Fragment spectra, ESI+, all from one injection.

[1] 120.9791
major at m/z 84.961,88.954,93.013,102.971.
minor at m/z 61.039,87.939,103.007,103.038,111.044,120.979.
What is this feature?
Precursor loses CH4O to 88.954. Formula: undetermined. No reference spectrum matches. RT 4.5 min.

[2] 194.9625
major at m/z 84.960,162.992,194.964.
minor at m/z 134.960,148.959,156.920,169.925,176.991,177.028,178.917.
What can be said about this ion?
Precursor loses CH2O2 to 148.959. Formula: undetermined. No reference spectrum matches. RT 7.0 min.

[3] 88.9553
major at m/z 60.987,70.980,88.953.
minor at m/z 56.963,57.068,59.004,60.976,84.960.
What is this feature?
Reads as inorganic or metal-containing ion. RT 2.0 min.

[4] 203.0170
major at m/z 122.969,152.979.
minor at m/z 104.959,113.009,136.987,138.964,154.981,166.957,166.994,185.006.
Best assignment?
Reads as inorganic or metal-containing ion. RT 2.7 min.

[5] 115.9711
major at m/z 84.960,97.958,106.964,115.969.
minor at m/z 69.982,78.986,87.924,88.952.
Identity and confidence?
Reads as inorganic or metal-containing ion. RT 5.0 min.

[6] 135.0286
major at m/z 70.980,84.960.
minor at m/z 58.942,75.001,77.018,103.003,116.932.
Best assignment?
Reads as inorganic or metal-containing ion. RT 8.1 min.

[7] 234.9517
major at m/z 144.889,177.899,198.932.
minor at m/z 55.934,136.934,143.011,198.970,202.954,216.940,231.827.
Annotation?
Precursor loses H2O to 216.940, 2 H2O to 198.932. Formula: undetermined. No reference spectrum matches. RT 1.9 min.

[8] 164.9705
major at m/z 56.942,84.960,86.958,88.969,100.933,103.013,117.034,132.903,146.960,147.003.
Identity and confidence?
Precursor loses H2O to 146.960. Formula: undetermined. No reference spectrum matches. RT 5.0 min.

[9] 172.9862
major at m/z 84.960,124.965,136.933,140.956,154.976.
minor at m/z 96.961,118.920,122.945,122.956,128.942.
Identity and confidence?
Reads as inorganic or metal-containing ion. RT 1.8 min.

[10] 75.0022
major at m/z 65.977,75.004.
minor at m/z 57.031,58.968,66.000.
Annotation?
Reads as inorganic or metal-containing ion. RT 4.4 min.

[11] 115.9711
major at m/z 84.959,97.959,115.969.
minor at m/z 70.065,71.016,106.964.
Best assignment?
Reads as inorganic or metal-containing ion. RT 6.9 min.

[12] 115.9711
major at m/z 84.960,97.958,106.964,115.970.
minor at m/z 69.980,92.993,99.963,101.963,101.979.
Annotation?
Reads as inorganic or metal-containing ion. RT 5.5 min.

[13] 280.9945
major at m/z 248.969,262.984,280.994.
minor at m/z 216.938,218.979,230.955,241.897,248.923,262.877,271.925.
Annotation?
Reads as inorganic or metal-containing ion. This scan alone may not settle the call. RT 5.2 min.

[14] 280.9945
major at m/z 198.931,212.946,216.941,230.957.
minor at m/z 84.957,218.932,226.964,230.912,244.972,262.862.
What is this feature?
Reads as inorganic or metal-containing ion. RT 3.5 min.

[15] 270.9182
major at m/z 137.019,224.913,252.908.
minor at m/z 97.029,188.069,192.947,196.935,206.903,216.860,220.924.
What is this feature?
Precursor loses H2O to 252.908, CH2O2 to 224.913, CH2O2 + H2O to 206.903. Formula: undetermined. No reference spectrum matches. RT 2.0 min.

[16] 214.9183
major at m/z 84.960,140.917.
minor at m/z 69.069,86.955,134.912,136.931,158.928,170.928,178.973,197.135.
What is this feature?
Precursor loses CO2 to 170.928, C2H2O3 to 140.917. Formula: undetermined. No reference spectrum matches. RT 4.3 min.

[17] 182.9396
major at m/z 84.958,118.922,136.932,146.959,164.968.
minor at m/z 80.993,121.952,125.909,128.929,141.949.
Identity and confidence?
Reads as inorganic or metal-containing ion. RT 2.3 min.

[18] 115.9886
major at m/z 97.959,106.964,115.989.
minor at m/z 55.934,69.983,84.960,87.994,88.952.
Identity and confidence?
Reads as inorganic or metal-containing ion. RT 2.1 min.

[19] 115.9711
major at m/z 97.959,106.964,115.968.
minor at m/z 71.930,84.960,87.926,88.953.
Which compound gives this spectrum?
Reads as inorganic or metal-containing ion. RT 1.8 min.

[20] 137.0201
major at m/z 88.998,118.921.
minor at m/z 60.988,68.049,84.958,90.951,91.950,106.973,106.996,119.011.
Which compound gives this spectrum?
Reads as inorganic or metal-containing ion. RT 6.0 min.

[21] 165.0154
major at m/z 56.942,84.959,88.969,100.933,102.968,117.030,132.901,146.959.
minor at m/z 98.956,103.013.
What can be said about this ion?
Formula: undetermined. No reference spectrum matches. RT 4.4 min.

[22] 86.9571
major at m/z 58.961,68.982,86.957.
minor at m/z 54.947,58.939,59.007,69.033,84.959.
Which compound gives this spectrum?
Reads as inorganic or metal-containing ion. This scan alone may not settle the call. RT 6.5 min.

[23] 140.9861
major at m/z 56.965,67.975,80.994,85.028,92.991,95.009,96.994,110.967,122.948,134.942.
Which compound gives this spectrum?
Formula: undetermined. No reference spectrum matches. RT 2.4 min.

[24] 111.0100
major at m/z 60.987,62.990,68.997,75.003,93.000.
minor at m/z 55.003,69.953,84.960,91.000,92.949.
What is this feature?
Precursor loses H2O to 93.000. Formula: undetermined. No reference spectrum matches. RT 2.5 min.

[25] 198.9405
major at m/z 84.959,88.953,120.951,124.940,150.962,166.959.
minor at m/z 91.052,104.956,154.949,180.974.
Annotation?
Precursor loses CO2 to 154.949, C2H2O3 to 124.940. Formula: undetermined. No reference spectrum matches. RT 6.2 min.

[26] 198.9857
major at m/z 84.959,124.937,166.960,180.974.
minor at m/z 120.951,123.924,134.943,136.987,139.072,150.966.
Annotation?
Reads as inorganic or metal-containing ion. RT 4.5 min.

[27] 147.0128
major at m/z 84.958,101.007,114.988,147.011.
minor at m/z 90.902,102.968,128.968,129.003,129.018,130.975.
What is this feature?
Reads as inorganic or metal-containing ion. RT 5.9 min.

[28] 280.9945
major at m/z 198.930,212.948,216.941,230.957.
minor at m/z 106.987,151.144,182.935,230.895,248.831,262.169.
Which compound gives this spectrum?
Reads as inorganic or metal-containing ion. RT 4.2 min.

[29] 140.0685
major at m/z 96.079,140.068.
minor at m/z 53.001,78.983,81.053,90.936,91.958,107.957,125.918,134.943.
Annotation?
Precursor loses CO2 to 96.079. Tentative composition C5H11NNaO2+. RT 2.8 min.

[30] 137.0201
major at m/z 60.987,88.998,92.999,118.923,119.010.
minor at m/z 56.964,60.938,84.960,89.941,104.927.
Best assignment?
Reads as inorganic or metal-containing ion. RT 6.7 min.

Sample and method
Acquired on: 6545 Q-TOF LC/MS
Run type: blank
Study: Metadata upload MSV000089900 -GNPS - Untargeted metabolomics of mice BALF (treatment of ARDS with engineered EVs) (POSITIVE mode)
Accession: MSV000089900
